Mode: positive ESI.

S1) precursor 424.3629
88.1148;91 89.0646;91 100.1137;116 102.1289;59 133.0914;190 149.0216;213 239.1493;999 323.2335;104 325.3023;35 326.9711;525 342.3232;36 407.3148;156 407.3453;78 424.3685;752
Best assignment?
[M+NH4]+ of C22H46O6; a weak lead is Laureth-5, CCCCCCCCCCCCOCCOCCOCCOCCOCCO or something close to it. Elutes at 241 s.

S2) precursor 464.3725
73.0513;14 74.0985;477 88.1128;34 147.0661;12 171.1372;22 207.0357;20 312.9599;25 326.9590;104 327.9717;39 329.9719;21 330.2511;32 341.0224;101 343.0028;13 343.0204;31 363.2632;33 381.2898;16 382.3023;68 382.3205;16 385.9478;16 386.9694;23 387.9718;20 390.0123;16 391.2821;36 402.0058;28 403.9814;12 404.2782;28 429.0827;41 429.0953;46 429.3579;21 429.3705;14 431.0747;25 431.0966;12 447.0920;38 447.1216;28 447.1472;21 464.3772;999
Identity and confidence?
Ion formula probably C28H50NO4+. Elutes at 228 s.

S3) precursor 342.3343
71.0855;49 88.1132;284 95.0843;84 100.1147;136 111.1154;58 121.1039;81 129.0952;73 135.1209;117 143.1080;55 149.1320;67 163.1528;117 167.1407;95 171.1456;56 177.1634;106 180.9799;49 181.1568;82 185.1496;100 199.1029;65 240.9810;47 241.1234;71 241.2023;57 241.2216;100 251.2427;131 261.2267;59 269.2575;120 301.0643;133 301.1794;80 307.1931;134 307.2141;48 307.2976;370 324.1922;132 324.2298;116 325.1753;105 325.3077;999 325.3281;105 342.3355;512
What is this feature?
Ion formula probably C21H44NO2+. Elutes at 243 s.

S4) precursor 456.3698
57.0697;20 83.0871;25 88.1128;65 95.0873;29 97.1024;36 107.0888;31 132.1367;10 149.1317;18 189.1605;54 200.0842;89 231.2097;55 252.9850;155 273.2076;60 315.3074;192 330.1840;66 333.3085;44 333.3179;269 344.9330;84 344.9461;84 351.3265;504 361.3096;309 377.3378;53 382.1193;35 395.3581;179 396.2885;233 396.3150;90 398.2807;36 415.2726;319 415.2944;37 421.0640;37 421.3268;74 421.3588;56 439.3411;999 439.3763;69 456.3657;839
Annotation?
Ion C26H50NO5+, likely [M+NH4]+ of C26H46O5; structure open. Estimated probability 0.85. Elutes at 242 s.
Chance of each structure for C26H46O5 [M+NH4]+: CCCCCCCCCCCCCCCCCC=C1CC(CO)(COC(C)=O)OC1=O (23%); not listed (77%)
Fragment ions: 456.3657 precursor; 439.3411 C26H47O5+ (NH3 lost); 396.2885 C23H40O5+•; 361.3096 C24H41O2+ (C2H9NO3 lost); 351.3265 C23H43O2+; 333.3179 C23H41O+; 315.3074 C23H39+; 273.2076 C15H29O4+; 231.2097 C17H27+

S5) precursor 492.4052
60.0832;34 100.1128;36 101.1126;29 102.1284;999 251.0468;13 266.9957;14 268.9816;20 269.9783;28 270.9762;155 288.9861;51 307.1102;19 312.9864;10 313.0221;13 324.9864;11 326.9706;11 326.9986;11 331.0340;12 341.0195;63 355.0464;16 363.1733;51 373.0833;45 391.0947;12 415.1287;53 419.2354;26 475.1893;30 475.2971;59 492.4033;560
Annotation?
Ion formula probably C30H54NO4+. A better scan would help confirm this. Estimated probability 0.79. Elutes at 231 s.

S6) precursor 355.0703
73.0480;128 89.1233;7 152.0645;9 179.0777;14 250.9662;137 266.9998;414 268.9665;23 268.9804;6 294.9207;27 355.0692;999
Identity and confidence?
Likely siloxane background ion. Estimated probability 0.95. Elutes at 233 s.

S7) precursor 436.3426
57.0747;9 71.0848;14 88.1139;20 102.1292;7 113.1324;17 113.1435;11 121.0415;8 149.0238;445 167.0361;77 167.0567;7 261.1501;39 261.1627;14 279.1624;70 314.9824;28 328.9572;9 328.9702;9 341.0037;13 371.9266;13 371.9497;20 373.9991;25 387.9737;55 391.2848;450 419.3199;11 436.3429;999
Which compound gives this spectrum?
Ion formula probably C26H46NO4+. A better scan would help confirm this. Estimated probability 0.74. Elutes at 250 s.
Chance of each structure for C26H42O4 [M+NH4]+: Dinonyl phthalate, CCCCCCCCCOC(=O)c1ccccc1C(=O)OCCCCCCCCC (4%); Octyl decyl phthalate, CCCCCCCCCCOC(=O)c1ccccc1C(=O)OCCCCCCCC (4%); bis(2-ethylheptyl) benzene-1,2-dicarboxylate, CCCCCC(CC)COC(=O)c1ccccc1C(=O)OCC(CC)CCCCC (3%); 2-octadecoxycarbonylbenzoic acid, CCCCCCCCCCCCCCCCCCOC(=O)c1ccccc1C(=O)O (3%); not listed (86%)
Fragment ions: 436.3429 precursor; 391.2848 C24H39O4+ (C2H7N lost); 149.0238 C8H5O3+

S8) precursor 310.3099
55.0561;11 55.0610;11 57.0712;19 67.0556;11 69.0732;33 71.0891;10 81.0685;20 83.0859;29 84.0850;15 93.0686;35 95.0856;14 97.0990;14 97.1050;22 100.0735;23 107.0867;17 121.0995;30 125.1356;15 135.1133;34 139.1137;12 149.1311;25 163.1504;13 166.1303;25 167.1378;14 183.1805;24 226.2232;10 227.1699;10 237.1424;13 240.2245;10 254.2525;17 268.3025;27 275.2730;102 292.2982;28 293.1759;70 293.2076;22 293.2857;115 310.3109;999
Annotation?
Ion formula probably C20H40NO+. A better scan would help confirm this. Elutes at 215 s.

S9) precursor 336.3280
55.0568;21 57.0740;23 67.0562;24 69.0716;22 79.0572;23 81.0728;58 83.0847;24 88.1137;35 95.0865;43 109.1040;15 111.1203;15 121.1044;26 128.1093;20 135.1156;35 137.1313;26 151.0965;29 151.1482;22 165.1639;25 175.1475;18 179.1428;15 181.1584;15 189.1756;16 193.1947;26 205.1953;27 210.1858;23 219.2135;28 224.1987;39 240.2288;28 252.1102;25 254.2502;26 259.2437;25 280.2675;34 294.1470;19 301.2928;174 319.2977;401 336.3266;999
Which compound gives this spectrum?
Ion formula C22H42NO+; adduct and structure open. A better scan would help confirm this. Elutes at 231 s.

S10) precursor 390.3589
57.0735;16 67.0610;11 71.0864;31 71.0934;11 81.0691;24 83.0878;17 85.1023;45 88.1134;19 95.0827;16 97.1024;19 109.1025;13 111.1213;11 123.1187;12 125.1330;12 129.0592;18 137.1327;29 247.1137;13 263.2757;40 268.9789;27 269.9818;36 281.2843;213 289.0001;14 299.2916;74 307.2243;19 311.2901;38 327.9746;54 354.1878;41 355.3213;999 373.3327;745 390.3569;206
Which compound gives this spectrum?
Ion C22H48NO4+, likely [M+NH4]+ of C22H44O4; structure open. Class: Glycerolipids. Estimated probability 0.95. Elutes at 249 s.
Fragment ions: 390.3569 precursor; 373.3327 C22H45O4+ (NH3 lost); 355.3213 C22H43O3+ (H2O + NH3 lost); 281.2843 C19H37O+; 85.1023 C6H13+

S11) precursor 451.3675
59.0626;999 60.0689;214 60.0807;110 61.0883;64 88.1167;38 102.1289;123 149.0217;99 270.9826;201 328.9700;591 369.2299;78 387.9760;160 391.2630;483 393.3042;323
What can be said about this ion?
By mass alone: 102.1289 C6H16N+, 60.0807 C3H10N+. No formula scored well. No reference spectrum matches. Elutes at 250 s.

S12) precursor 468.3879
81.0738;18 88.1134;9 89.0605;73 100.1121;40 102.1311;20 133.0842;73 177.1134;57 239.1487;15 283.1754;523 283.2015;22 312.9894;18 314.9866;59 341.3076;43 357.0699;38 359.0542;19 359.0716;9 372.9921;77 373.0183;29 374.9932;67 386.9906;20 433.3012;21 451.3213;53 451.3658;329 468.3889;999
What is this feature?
Ion formula probably C24H54NO7+. The call may need more than this one scan. Estimated probability 0.76. Elutes at 242 s.
Chance of each structure for C24H50O7 [M+NH4]+: CCCCCCCCCCOCC(C)OCC(C)OCCOCCOCCOCCO (in silico) (11%); not listed (89%)
Fragment ions: 468.3889 precursor; 451.3658 C24H51O7+ (NH3 lost); 341.3076 C21H41O3+; 283.1754 C12H27O7+

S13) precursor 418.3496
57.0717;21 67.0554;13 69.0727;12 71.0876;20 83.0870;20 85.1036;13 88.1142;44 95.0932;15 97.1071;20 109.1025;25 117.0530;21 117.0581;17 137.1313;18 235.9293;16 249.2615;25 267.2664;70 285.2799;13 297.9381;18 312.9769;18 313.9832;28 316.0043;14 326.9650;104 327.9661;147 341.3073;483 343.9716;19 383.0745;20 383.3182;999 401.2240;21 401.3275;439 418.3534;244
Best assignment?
Formula candidates: C23H48NO5+ 0.27. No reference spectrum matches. Elutes at 241 s.

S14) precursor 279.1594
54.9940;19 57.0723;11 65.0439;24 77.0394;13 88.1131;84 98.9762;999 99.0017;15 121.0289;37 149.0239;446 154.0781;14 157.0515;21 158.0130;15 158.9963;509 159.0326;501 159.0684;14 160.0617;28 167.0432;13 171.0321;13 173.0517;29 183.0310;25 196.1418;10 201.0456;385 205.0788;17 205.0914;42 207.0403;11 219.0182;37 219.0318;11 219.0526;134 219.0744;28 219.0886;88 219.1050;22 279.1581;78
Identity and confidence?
Probably not a sample metabolite as such: calcium adduct ion, CaC10H27N2O4+. Estimated probability 0.73. Elutes at 233 s.

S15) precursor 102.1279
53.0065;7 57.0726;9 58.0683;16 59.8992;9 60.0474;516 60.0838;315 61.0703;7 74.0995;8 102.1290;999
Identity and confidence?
Ion formula probably C6H16N+. Elutes at 238 s.

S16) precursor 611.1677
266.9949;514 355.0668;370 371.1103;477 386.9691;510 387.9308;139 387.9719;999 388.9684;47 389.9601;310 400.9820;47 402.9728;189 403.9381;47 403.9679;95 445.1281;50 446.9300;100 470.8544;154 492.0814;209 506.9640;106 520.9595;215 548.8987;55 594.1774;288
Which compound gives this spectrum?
Likely siloxane background ion. A better scan would help confirm this. Estimated probability 0.93. Elutes at 237 s.

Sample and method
Run details: run type: pooled QC
Study: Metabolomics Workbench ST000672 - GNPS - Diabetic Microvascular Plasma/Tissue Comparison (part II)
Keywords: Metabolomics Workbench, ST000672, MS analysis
